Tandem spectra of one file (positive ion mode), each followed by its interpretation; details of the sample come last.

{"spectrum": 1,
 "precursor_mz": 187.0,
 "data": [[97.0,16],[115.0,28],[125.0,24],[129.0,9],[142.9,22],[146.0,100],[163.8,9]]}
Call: Reads as inorganic or metal-containing ion. A better scan would help confirm this. Elutes at 43 s. Collision energy 35.

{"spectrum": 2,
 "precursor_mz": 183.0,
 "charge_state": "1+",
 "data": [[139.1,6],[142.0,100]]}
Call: Reads as inorganic or metal-containing ion. Elutes at 46 s. Collision energy 35.

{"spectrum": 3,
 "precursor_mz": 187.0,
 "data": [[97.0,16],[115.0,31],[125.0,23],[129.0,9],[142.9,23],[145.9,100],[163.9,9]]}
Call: Reads as inorganic or metal-containing ion. Elutes at 41 s. Collision energy 35.

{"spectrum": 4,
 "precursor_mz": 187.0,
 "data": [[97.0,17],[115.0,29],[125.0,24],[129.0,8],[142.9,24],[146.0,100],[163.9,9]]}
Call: Reads as inorganic or metal-containing ion. A better scan would help confirm this. Elutes at 79 s. Collision energy 35.

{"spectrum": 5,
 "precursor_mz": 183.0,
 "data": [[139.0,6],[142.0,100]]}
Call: Reads as inorganic or metal-containing ion. Elutes at 63 s. Collision energy 35.

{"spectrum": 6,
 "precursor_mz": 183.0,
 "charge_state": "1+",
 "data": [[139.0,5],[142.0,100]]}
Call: Reads as inorganic or metal-containing ion. Elutes at 44 s. Collision energy 35.

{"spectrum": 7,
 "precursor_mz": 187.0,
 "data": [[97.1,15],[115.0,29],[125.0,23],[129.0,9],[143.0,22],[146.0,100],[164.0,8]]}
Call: Reads as inorganic or metal-containing ion. A better scan would help confirm this. Elutes at 45 s. Collision energy 35.

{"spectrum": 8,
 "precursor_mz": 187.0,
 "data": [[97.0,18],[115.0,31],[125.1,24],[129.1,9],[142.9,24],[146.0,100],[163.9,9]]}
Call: Reads as inorganic or metal-containing ion. A better scan would help confirm this. Elutes at 71 s. Collision energy 35.

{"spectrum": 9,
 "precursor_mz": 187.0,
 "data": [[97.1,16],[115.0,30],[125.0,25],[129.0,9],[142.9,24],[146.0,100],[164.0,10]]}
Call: Reads as inorganic or metal-containing ion. A better scan would help confirm this. Elutes at 64 s. Collision energy 35.

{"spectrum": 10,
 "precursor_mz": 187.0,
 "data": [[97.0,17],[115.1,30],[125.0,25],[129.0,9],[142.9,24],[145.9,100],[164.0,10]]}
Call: Reads as inorganic or metal-containing ion. A better scan would help confirm this. Elutes at 50 s. Collision energy 35.

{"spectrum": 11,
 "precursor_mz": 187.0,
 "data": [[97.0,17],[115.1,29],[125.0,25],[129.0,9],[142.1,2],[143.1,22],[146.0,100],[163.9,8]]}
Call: Reads as inorganic or metal-containing ion. A better scan would help confirm this. Elutes at 53 s. Collision energy 35.

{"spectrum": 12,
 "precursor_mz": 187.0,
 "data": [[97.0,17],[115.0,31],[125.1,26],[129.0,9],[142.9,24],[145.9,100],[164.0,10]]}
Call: Reads as inorganic or metal-containing ion. Elutes at 74 s. Collision energy 35.

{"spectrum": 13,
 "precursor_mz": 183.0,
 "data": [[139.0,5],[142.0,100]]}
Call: Reads as inorganic or metal-containing ion. A better scan would help confirm this. Elutes at 56 s. Collision energy 35.

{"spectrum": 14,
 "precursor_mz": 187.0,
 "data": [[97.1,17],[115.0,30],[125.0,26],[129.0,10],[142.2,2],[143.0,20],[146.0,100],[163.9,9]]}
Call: Reads as inorganic or metal-containing ion. A better scan would help confirm this. Elutes at 48 s. Collision energy 35.

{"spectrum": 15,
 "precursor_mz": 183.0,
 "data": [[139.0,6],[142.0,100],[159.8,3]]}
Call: Reads as inorganic or metal-containing ion. Elutes at 51 s. Collision energy 35.

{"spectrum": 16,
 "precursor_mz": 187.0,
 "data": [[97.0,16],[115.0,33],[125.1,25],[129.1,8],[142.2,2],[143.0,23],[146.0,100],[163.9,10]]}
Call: Reads as inorganic or metal-containing ion. A better scan would help confirm this. Elutes at 60 s. Collision energy 35.

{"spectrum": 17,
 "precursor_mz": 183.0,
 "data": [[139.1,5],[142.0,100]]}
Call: Reads as inorganic or metal-containing ion. Elutes at 65 s. Collision energy 35.

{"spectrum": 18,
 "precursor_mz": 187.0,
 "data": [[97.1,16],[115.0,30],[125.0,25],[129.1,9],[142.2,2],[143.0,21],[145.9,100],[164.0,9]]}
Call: Reads as inorganic or metal-containing ion. A better scan would help confirm this. Elutes at 62 s. Collision energy 35.

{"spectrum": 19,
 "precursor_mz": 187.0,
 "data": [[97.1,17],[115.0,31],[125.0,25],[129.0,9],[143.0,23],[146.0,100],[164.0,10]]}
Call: Reads as inorganic or metal-containing ion. Elutes at 57 s. Collision energy 35.

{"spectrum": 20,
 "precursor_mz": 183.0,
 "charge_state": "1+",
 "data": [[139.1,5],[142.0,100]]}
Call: Reads as inorganic or metal-containing ion. A better scan would help confirm this. Elutes at 68 s. Collision energy 35.

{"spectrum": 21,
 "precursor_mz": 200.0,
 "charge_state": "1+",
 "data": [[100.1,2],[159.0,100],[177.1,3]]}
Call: Reads as inorganic or metal-containing ion. Elutes at 53 s. Collision energy 35.

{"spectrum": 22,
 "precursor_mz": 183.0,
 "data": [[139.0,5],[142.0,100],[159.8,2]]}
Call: Reads as inorganic or metal-containing ion. A better scan would help confirm this. Elutes at 61 s. Collision energy 35.

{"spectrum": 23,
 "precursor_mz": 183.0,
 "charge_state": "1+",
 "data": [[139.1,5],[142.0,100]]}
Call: Reads as inorganic or metal-containing ion. A better scan would help confirm this. Elutes at 73 s. Collision energy 35.

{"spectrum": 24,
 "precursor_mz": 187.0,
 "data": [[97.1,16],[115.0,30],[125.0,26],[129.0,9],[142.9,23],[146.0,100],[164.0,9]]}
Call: Reads as inorganic or metal-containing ion. Elutes at 55 s. Collision energy 35.

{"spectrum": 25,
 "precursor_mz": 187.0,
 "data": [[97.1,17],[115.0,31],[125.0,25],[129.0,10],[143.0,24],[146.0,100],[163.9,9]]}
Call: Reads as inorganic or metal-containing ion. A better scan would help confirm this. Elutes at 67 s. Collision energy 35.

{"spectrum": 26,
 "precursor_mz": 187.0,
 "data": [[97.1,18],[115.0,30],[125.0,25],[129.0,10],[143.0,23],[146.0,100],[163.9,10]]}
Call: Reads as inorganic or metal-containing ion. A better scan would help confirm this. Elutes at 76 s. Collision energy 35.

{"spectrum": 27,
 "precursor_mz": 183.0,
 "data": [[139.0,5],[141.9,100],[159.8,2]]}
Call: Reads as inorganic or metal-containing ion. Elutes at 70 s. Collision energy 35.

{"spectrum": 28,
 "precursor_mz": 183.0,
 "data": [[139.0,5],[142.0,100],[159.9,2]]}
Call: Reads as inorganic or metal-containing ion. A better scan would help confirm this. Elutes at 58 s. Collision energy 35.

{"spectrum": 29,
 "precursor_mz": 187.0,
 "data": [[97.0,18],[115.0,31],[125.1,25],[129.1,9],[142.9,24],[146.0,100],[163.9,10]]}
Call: Reads as inorganic or metal-containing ion. A better scan would help confirm this. Elutes at 69 s. Collision energy 35.

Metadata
Listed for the study as a whole: Physcomitrium patens, blank sample
Instrument: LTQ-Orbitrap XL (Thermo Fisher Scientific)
Run details: treatment: 18O treatment; tissue: gametophore; organism: Physcomitrium patens; strain: Gransden
Study: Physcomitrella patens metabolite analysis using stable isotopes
